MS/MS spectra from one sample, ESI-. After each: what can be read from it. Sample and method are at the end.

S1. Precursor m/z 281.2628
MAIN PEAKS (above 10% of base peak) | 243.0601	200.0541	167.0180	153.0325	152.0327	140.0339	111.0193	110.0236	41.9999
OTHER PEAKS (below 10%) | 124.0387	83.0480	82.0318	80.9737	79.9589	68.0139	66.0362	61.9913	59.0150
Low-mass fragments fit 82.0318 C4H4NO-, 68.0139 C3H2NO-, 66.0362 C4H4N-, 59.0150 C2H3O2-. Formula: undetermined. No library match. Elutes at 2.5 min.

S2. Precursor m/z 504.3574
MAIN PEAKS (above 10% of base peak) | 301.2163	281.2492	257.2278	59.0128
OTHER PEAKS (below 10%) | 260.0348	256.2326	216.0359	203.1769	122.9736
Low-mass fragments fit 59.0128 C2H3O2-. Tentative formulas, best first: C32H46N3O2- (77% of fragment height). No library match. Elutes at 2.5 min.

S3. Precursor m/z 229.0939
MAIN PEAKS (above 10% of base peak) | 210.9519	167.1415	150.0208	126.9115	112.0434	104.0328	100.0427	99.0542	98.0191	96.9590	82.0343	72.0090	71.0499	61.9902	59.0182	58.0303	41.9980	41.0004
Low-mass fragments fit 100.0427 C4H6NO2-, 72.0090 C2H2NO2-, 58.0303 C2H4NO-. Formula: undetermined. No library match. Elutes at 2.6 min.

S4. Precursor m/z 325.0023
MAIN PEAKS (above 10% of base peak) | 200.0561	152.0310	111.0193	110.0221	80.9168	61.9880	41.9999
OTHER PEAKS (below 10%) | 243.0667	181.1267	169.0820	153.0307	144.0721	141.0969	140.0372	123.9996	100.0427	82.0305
Low-mass fragments fit 111.0193 C4H3N2O2-, 100.0427 C4H6NO2-. Formula: undetermined. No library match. Elutes at 2.6 min.

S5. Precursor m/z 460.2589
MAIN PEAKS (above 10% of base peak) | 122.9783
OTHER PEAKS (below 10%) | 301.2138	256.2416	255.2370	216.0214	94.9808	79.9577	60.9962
Formula: undetermined. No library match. Elutes at 2.6 min.

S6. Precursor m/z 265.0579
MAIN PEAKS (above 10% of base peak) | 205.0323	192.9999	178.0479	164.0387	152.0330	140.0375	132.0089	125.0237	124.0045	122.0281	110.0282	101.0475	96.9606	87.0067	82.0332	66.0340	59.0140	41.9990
Low-mass fragments fit 59.0140 C2H3O2-. Formula: undetermined. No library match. Elutes at 2.6 min.

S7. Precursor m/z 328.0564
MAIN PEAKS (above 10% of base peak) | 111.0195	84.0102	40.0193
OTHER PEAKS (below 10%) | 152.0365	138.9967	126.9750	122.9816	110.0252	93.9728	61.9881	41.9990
Low-mass fragments fit 111.0195 C4H3N2O2-, 84.0102 C3H2NO2-, 40.0193 C2H2N-. Formula: undetermined. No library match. Elutes at 2.6 min.

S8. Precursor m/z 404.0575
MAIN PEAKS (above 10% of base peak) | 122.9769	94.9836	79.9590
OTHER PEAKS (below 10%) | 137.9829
Tentative formulas, best first: C14H18N3O7S2- (96% of fragment height). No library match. Elutes at 2.6 min.

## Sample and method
Sample origin: Haliotis discus hannai
Mass spectrometer: ABI Sciex 5600 TripleTOF
Run details: method: negative ion mode, HILIC; material: hepatopancreas; acclimation: 30 °C for 62 days; treatment: 31 °C acute heat for 3 hours; chromatography: HILIC; Acquity UPLC BEH Amide (100 x 2.1mm, 1.7µm); heat exposure: group H exposure to 31°C for 3hours
Data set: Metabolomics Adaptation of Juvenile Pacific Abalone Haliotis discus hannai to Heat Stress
